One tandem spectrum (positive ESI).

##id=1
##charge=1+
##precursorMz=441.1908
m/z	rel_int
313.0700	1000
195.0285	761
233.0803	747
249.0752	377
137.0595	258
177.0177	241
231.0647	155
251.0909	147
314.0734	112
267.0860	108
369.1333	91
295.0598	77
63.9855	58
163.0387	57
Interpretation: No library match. Formula: undetermined. Retention time: 3.4 min.

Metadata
Species: Euphorbiaceae
MS platform: Q-Exactive Plus
Preparation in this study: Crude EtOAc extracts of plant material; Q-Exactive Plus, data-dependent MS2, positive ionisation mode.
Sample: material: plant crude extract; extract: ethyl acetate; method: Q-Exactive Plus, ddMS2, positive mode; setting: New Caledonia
Dataset: New Caledonian Euphorbiaceae part1
Repository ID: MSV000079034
